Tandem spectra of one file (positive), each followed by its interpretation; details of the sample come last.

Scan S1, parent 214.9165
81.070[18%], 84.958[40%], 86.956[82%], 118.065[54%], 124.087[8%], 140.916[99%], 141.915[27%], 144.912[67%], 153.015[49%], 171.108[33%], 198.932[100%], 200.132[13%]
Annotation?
Likely inorganic or metal-containing ion. (p = 0.65). Retention time: 308 s.

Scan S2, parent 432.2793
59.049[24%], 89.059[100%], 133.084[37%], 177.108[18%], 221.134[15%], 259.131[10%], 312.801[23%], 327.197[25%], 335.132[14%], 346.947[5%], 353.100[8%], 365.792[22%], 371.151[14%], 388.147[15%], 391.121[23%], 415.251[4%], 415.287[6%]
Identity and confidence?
Ion formula probably C18H42NO10+. A better scan would help confirm this. Much of the strong signal is not assigned to this ion. Retention time: 312 s.

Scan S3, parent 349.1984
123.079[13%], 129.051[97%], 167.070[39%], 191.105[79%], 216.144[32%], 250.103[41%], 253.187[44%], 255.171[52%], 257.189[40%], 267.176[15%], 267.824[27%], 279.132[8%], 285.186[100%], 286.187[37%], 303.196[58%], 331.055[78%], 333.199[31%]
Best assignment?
Ion formula probably C18H30NaO5+. This spectrum alone may not be enough to confirm it. Retention time: 323 s.

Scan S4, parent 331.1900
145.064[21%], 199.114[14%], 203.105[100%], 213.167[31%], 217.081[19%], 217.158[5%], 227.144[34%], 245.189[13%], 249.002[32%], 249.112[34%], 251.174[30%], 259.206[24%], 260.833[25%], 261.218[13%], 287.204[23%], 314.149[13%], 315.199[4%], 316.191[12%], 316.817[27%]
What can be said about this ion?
The ion is C20H27O4+. Retention time: 330 s.

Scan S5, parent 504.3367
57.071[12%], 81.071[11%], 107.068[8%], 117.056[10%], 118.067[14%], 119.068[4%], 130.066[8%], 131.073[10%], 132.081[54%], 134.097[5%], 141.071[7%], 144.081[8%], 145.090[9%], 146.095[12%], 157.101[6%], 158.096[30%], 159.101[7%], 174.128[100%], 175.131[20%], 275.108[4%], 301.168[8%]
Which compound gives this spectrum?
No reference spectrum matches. No confident formula. Fragments with one fitting formula: 174.128 C12H16N+, 158.096 C11H12N+, 157.101 C12H13+, 144.081 C10H10N+, 132.081 C9H10N+, 130.066 C9H8N+, 57.071 C4H9+. Retention time: 330 s.

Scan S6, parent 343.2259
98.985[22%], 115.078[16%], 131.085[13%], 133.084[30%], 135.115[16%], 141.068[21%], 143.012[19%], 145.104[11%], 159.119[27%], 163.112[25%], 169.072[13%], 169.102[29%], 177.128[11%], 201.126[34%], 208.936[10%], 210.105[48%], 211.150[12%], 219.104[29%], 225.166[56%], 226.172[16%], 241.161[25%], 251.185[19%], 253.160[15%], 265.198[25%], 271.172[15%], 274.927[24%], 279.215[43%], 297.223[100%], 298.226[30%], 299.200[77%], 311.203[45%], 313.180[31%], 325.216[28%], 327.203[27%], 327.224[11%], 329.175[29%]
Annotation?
Ion formula probably C22H31O3+. Retention time: 334 s.

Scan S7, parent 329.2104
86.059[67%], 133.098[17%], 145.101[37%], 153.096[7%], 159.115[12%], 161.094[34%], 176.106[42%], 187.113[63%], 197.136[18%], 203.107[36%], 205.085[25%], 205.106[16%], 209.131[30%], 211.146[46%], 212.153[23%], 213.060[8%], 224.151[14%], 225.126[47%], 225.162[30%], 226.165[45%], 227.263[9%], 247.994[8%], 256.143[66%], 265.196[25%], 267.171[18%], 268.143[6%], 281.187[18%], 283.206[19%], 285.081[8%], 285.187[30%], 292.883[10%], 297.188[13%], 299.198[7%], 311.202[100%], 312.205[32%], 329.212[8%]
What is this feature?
The ion is C21H29O3+. Retention time: 344 s.

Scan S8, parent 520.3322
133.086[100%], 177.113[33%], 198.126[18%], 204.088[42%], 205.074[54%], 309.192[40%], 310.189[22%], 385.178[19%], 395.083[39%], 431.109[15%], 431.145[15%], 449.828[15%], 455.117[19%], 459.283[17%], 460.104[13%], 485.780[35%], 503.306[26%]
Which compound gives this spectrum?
Likely undecaethylene glycol, OCCOCCOCCOCCOCCOCCOCCOCCOCCOCCOCCO (C22H46O12, [M+NH4]+). Retention time: 347 s.

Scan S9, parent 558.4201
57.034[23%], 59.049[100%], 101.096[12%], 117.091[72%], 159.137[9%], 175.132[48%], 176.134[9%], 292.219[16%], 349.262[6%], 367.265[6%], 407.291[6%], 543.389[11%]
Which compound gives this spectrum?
Likely PPG (9), CC(O)COC(C)COC(C)COC(C)COC(C)COC(C)COC(C)COC(C)COC(C)CO (C27H56O10, [M+NH4]+). Class: Organooxygen compounds. (p = 0.81). Retention time: 351 s.
Structure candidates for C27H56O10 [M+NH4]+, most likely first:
  PPG (9), CC(O)COC(C)COC(C)COC(C)COC(C)COC(C)COC(C)COC(C)COC(C)CO: 0.81
  something else: 0.19
Annotated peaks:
  57.034 C3H5O+
  59.049 C3H7O+
  101.096 C6H13O+
  117.091 C6H13O2+
  159.137 C9H19O2+
  175.132 C9H19O3+
  292.219 C22H28+•

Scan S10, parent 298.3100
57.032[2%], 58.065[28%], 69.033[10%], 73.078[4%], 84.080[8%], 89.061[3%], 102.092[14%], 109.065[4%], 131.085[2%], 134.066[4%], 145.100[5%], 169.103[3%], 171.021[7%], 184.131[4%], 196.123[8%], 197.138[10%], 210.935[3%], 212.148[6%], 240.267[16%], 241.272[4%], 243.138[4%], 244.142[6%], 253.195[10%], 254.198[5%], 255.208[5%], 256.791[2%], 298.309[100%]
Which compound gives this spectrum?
Ion C19H40NO+, likely [M+H]+ of C19H39NO; structure open. Retention time: 357 s.

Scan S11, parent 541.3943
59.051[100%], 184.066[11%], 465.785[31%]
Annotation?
Ion formula probably C27H57O10+. A better scan would help confirm this. Retention time: 360 s.

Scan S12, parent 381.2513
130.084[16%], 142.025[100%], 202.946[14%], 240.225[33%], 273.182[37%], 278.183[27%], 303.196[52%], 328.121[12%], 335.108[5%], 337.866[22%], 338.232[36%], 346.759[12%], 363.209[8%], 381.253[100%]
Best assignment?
Tentatively Lauramidopropyl betaine, CCCCCCCCCCCC(=O)NCCC[N+](C)(C)CC(=O)[O-] or a related isomer (C19H38N2O3, [M+K]+). Another ion of the same compound would help confirm this. (p = 0.55). Retention time: 373 s.
Annotated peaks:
  142.025 C4H9KNO2+
  381.253 C19H38KN2O3+ (precursor)

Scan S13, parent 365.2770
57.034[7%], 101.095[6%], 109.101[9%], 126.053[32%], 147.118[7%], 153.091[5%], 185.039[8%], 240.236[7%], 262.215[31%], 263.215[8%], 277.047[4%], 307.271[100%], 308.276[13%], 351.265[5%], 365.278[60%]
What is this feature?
[M+Na]+ of C19H38N2O3; probably Lauramidopropyl betaine, CCCCCCCCCCCC(=O)NCCC[N+](C)(C)CC(=O)[O-] or a near isomer. (p = 0.87). Retention time: 374 s.
Structure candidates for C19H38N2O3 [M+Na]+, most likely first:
  Lauramidopropyl betaine, CCCCCCCCCCCC(=O)NCCC[N+](C)(C)CC(=O)[O-]: 0.87
  something else: 0.13
Annotated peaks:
  57.034 C3H5O+
  101.095 C6H13O+
  109.101 C8H13+
  147.118 C11H15+
  153.091 C9H13O2+
  307.271 C17H36N2NaO+ loss of C2H2O2
  365.278 C19H38N2NaO3+ (precursor)

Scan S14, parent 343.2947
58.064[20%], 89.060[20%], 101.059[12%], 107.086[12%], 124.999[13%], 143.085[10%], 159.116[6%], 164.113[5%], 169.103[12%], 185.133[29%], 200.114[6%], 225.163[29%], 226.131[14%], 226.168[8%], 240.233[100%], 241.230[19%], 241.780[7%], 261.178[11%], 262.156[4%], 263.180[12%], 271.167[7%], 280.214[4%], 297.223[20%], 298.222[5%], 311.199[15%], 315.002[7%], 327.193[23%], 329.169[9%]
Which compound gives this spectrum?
Ion formula probably C19H39N2O3+. Retention time: 375 s.

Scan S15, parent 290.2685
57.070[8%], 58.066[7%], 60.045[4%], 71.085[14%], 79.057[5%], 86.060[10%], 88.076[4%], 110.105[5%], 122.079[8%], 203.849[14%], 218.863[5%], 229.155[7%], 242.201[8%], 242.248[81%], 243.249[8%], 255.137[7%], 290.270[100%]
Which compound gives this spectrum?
Ion formula probably C16H36NO3+. (p = 0.71). Retention time: 379 s.
Annotated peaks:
  57.070 C4H9+
  58.066 C3H8N+
  60.045 C2H6NO+
  71.085 C5H11+
  86.060 C4H8NO+
  88.076 C4H10NO+
  242.248 C15H32NO+ loss of CH4O2
  290.270 C16H36NO3+ (precursor)

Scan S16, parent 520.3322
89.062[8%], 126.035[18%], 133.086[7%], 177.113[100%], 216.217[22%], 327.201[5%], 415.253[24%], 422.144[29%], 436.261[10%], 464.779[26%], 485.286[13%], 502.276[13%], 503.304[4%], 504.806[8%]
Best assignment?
Likely undecaethylene glycol, OCCOCCOCCOCCOCCOCCOCCOCCOCCOCCOCCO (C22H46O12, [M+NH4]+). (p = 0.83). Retention time: 382 s.
Structure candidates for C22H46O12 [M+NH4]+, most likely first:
  undecaethylene glycol, OCCOCCOCCOCCOCCOCCOCCOCCOCCOCCOCCO: 0.83
  something else: 0.17
Annotated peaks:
  133.086 C6H13O3+ from *CCOCCOCCO
  177.113 C8H17O4+ from *CCOCCOCCOCCO
  327.201 C14H31O8+ from *OCCOCCOCCOCCOCCOCCOCCO
  415.253 C18H39O10+ from *OCCOCCOCCOCCOCCOCCOCCOCCOCCO
  503.304 C22H47O12+ loss of NH3

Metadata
Acquired on: 6545 Q-TOF LC/MS
Study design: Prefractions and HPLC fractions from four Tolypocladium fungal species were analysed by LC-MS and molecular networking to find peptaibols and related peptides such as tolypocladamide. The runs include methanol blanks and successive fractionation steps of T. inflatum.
Sample: run type: blank
Title: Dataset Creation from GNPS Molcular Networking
